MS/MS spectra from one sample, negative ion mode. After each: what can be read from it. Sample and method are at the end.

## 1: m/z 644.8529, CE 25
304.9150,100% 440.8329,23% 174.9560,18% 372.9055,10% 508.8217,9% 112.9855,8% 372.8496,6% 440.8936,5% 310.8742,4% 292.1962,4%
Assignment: Reads as inorganic or metal-containing ion. RT 1324 s.

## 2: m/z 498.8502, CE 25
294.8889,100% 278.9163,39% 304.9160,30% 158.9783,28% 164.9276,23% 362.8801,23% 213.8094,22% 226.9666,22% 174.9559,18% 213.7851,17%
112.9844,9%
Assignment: Reads as inorganic or metal-containing ion. RT 1324 s.

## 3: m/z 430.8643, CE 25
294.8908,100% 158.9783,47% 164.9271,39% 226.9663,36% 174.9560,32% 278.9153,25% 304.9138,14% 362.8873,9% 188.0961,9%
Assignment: Reads as inorganic or metal-containing ion. RT 1325 s.

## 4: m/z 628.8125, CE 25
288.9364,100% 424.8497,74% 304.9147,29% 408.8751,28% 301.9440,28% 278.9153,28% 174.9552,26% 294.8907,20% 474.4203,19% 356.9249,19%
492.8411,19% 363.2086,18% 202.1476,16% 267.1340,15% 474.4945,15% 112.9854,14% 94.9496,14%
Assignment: Reads as inorganic or metal-containing ion. RT 1325 s.

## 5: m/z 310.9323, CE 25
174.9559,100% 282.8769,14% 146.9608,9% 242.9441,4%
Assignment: Reads as inorganic or metal-containing ion. RT 1325 s.

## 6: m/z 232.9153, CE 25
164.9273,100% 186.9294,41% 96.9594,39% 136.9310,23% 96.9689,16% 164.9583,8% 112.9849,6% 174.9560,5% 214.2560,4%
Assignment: Reads as inorganic or metal-containing ion. The spectrum may be mixed. RT 1326 s.

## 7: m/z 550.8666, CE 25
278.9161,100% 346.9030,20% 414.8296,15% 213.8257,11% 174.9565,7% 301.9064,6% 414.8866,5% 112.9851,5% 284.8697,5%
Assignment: Reads as inorganic or metal-containing ion. RT 1327 s.

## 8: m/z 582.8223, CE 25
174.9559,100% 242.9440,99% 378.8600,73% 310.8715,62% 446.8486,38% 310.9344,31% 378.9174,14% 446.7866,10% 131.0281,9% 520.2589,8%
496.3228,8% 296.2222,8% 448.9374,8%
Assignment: Reads as inorganic or metal-containing ion. The spectrum may be mixed. RT 1327 s.

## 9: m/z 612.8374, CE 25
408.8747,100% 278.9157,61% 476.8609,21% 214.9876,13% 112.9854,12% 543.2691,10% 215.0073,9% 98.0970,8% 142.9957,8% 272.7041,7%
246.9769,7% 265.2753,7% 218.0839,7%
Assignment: Reads as inorganic or metal-containing ion. RT 1327 s.

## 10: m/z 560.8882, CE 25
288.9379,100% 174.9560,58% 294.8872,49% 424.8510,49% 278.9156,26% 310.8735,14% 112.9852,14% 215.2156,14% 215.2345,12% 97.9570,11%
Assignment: Reads as inorganic or metal-containing ion. RT 1328 s.

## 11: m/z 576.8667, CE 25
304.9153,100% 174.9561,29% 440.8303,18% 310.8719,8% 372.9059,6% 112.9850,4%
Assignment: Reads as inorganic or metal-containing ion. RT 1328 s.

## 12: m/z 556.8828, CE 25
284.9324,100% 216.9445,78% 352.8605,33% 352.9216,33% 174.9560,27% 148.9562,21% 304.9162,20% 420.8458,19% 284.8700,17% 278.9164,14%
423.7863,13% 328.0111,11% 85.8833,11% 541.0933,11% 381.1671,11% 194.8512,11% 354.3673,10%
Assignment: Reads as inorganic or metal-containing ion. RT 1328 s.

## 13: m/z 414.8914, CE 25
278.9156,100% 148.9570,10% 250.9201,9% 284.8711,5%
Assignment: Reads as inorganic or metal-containing ion. RT 1329 s.

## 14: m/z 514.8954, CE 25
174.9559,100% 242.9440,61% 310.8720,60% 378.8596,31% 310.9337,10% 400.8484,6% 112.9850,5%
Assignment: Reads as inorganic or metal-containing ion. RT 1330 s.

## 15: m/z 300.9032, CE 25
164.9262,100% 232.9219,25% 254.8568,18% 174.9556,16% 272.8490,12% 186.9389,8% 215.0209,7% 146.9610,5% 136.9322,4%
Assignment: Reads as inorganic or metal-containing ion. RT 1330 s.

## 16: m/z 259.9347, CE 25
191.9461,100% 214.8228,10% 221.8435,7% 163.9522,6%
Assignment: Reads as inorganic or metal-containing ion. RT 1330 s.

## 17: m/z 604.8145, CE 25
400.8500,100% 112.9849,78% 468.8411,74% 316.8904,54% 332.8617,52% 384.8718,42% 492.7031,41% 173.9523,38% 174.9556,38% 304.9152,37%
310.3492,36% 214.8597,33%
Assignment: Reads as inorganic or metal-containing ion. RT 1331 s.

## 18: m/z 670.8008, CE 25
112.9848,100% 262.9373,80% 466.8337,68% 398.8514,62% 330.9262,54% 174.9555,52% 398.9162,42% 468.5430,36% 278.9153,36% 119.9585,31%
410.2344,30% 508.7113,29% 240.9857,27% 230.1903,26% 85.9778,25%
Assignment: Reads as inorganic or metal-containing ion. RT 1332 s.

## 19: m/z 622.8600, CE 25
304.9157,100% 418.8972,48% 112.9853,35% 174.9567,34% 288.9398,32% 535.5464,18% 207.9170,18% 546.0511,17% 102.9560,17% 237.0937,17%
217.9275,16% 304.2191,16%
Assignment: Reads as inorganic or metal-containing ion. RT 1332 s.

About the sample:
Species: Homo sapiens
Acquired on: ABI Sciex 6600 TripleTOF
Sample: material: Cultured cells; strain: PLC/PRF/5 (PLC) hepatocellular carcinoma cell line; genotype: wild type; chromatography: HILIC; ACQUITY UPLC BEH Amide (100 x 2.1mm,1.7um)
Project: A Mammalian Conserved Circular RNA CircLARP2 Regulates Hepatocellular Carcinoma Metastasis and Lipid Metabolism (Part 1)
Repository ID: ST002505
